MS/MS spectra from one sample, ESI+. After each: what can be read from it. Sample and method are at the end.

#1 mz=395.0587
<10% at m/z 377.0478 215.0166 145.0285 [C9H5O2+] 135.0442 [C8H7O2+] 117.0337 89.0387.
10-40% at m/z 395.0586 [C15H16NaO11+ (precursor)] 185.0210 [C9H6NaO3+].
>40% at m/z 233.0268 [C6H10NaO8+ (C9H6O3 lost)] 163.0390 [C9H7O3+].
Assignment: [M+Na]+ of C15H16O11; best candidate, uncertain: 2-O-caffeoylglucaric acid, O=C(C=Cc1ccc(O)c(O)c1)OC(C(=O)O)C(O)C(O)C(O)C(=O)O. RT 321 s.
Structure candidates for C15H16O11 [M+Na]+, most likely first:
2-O-caffeoylglucaric acid, O=C(C=Cc1ccc(O)c(O)c1)OC(C(=O)O)C(O)C(O)C(O)C(=O)O (60%)
O=C(C=Cc1ccc(O)c(O)c1)OC(=O)C(O)C(O)C(O)C(O)C(=O)O (4%)
something else (36%)

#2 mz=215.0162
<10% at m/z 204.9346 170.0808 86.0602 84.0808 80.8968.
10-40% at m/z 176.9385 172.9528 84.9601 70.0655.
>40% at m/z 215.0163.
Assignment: Reads as inorganic or metal-containing ion. RT 320 s.

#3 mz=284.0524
10-40% at m/z 248.0317 [C8H11NO6P+ (2 H2O lost)] 150.0551 [C8H8NO2+ (H7O6P lost)] 138.0549 [C7H8NO2+ (CH7O6P lost)] 109.0283 [C6H5O2+ (C2H10NO6P lost)] 108.0443 [C6H6NO+ (C2H9O7P lost)] 98.0600 [C5H8NO+ (C3H7O7P lost)] 84.0445 [C4H6NO+].
>40% at m/z 206.0214 [C6H9NO5P+ (C2H6O3 lost)] 168.0655 126.0549 [C6H8NO2+ (C2H7O6P lost)].
Assignment: Likely N-Acetyl-D-Glucosamine 6-Phosphate, CC(=O)NC1C(O)OC(COP(=O)(O)O)C(O)C1O (C8H16NO9P, [M+H-H2O]+). RT 323 s.
Structure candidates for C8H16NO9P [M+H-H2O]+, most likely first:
N-Acetyl-D-Glucosamine 6-Phosphate, CC(=O)NC1C(O)OC(COP(=O)(O)O)C(O)C1O (77%)
something else (23%)

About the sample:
Species: Solanum lycopersicum
Mass spectrometer: Q Exactive
Preparation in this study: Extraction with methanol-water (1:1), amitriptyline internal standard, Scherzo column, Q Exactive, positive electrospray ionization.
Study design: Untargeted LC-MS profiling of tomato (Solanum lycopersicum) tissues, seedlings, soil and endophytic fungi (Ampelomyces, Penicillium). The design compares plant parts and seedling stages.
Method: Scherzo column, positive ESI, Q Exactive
Material: Stem
Extract: methanol-water (1:1)
Data set: Tomato Endophyte Positive Mode
Keywords: Tomato, Endophyte
Accession: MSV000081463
